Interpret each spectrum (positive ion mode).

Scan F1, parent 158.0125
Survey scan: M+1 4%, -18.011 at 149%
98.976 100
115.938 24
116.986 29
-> Reads as calcium adduct ion (CaC4H8NO3+). A better scan would help confirm this. (p = 0.85). RT 1108 s. CE 35.

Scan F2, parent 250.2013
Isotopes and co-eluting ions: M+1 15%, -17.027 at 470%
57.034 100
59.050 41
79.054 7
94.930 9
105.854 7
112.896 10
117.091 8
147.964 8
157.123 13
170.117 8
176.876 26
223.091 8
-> Tentative composition C12H28NO4+. (p = 0.67). RT 1108 s. CE 35.
Possible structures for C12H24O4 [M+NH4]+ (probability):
  C=CCOCC(C)OCC(C)OCC(C)O 0.31
  2-[2-(2-prop-2-enoxypropoxy)propoxy]propan-1-ol, C=CCOC(C)COC(C)COC(C)CO 0.05
  none of these 0.64
Peaks:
  57.034 C3H5O+ loss of C9H23NO3
  59.050 C3H7O+ loss of C9H21NO3
  79.054 C6H7+ loss of C6H21NO4
  117.091 C6H13O2+ loss of C6H15NO2
  157.123 C9H17O2+ loss of C3H11NO2

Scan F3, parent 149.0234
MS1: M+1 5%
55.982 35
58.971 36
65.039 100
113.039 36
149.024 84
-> Composition C8H5O3+; not identified further. May be an in-source fragment. RT 1107 s. CE 35.

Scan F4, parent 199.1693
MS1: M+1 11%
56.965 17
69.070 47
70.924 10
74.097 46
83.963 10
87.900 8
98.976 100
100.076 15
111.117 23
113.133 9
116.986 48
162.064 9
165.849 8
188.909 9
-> Tentative composition C12H23O2+. Much of the strong signal is not assigned to this ion. RT 1109 s. CE 35.

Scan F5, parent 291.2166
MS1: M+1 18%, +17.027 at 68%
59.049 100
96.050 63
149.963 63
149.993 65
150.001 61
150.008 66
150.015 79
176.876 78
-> Tentative composition C15H31O5+. A better scan would help confirm this. Much of the strong signal is not assigned to this ion. RT 1109 s. CE 35.

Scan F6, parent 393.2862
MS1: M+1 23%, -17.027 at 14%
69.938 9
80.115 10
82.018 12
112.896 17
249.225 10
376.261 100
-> Tentative composition C21H37N4O3+. (p = 0.62). RT 1109 s. CE 35.
Peaks:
  376.261 C21H34N3O3+ loss of NH3

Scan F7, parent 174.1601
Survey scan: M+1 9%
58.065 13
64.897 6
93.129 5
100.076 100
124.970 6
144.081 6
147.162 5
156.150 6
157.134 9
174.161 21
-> Tentatively N-[3-(3-aminopropylamino)propyl]acetamide, CC(=O)NCCCNCCCN (C8H19N3O, [M+H]+). Likely class: Carboxylic acids and derivatives. (p = 0.50). RT 1106 s. CE 35.
Possible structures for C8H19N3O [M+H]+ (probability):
  N-[3-(3-aminopropylamino)propyl]acetamide, CC(=O)NCCCNCCCN 0.50
  none of these 0.50
Peaks:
  58.065 C3H8N+ loss of C5H12N2O
  100.076 C5H10NO+ loss of C3H10N2
  156.150 C8H18N3+ loss of H2O
  157.134 C8H17N2O+ loss of NH3
  174.161 C8H20N3O+ precursor

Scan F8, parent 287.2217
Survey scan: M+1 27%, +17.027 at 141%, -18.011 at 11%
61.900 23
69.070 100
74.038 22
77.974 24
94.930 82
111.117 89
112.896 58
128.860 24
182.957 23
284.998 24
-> Likely 2,2,4-Trimethyl-1,3-pentadienol diisobutyrate, CC(C)C(=O)OCC(C)(C)C(OC(=O)C(C)C)C(C)C (C16H30O4, [M+H]+). Much of the strong signal is not assigned to this ion. RT 1108 s. CE 35.

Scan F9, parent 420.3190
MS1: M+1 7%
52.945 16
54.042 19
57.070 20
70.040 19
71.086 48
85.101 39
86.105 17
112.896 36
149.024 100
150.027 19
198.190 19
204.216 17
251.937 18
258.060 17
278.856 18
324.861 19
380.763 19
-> Composition C26H43O4+; not identified further. What was isolated is the M+1 isotope of that ion. RT 1107 s. CE 35.

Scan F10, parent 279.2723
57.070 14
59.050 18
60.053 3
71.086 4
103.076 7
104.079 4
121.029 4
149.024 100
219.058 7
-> Composition C15H36NO3+; not identified further. What was isolated is the M+1 isotope of that ion. The spectrum may be mixed. RT 1106 s. CE 35.

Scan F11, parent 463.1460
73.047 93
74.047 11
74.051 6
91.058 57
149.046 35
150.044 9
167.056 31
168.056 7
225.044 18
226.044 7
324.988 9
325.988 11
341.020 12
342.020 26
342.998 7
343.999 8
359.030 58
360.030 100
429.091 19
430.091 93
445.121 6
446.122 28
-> Likely siloxane background ion. (p = 0.95). RT 1109 s. CE 35.

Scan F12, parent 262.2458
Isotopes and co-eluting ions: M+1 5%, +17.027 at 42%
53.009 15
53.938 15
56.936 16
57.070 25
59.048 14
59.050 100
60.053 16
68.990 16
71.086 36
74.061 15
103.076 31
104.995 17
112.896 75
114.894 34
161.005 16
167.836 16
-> Composition C15H33O3+; not identified further. What was isolated is the M+1 isotope of that ion. RT 1107 s. CE 35.

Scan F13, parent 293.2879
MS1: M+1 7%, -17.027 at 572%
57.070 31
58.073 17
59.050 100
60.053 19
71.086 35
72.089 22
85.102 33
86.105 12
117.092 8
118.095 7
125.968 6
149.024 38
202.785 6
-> Likely formula C16H34O3 ([M+NH4]+, ion C16H38NO3+). What was isolated is the M+1 isotope of that ion. (p = 0.89). RT 1106 s. CE 35.

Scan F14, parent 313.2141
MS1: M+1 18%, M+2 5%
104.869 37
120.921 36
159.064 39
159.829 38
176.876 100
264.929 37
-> Composition C16H34KO3+; not identified further. This ion alone may not settle the call. Much of the strong signal is not assigned to this ion. RT 1107 s. CE 35.

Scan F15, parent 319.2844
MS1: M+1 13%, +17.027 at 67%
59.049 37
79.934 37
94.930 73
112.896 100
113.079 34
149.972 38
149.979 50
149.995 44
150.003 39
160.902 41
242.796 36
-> Tentative composition C18H39O4+. This ion alone may not settle the call. Much of the strong signal is not assigned to this ion. RT 1107 s. CE 35.

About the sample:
Sample origin: Vibrio cholerae
Instrument: Thermo Fusion Orbitrap
This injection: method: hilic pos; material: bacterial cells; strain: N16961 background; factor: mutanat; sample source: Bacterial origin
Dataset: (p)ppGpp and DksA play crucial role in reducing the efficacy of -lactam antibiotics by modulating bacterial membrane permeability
